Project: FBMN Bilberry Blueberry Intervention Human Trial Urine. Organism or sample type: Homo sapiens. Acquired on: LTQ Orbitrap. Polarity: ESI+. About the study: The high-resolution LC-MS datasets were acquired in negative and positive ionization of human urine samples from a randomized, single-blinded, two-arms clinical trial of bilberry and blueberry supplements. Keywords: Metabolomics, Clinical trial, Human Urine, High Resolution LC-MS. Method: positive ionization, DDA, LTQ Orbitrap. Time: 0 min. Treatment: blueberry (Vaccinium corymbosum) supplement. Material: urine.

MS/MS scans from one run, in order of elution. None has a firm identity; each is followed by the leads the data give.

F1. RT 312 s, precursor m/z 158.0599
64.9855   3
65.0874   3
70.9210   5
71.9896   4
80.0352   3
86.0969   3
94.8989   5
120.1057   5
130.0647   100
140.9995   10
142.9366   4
The ion is C10H8NO+. This scan alone may not settle the call. Confidence 0.90.
Possible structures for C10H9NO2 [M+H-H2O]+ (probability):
0.21 Indole-3-acetic acid, O=C(O)Cc1c[nH]c2ccccc12
0.79 something else
Assigned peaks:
130.0647 C9H8N+ loss of CO

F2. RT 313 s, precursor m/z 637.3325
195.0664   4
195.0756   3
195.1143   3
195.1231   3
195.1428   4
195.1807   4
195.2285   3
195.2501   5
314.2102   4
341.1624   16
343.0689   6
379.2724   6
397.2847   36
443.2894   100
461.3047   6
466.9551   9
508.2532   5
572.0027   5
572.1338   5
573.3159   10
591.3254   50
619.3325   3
Mass differences fit CH2O2 to 591.3254. Tentative formulas, best first: C32H49N2O11+ (score 0.77, explains 69%). If C32H49N2O11+: fragment formulas: 591.3254 C31H47N2O9+, 573.3159 C31H45N2O8+, 508.2532 C26H38NO9+, 461.3047 C31H41O3+, 443.2894 C26H39N2O4+, 397.2847 C25H37N2O2+, 379.2724 C25H35N2O+.

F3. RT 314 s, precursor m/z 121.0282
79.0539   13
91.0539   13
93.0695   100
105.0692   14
The ion is C7H5O2+. This scan alone may not settle the call. Some main peaks are unassigned, so the spectrum may be mixed.
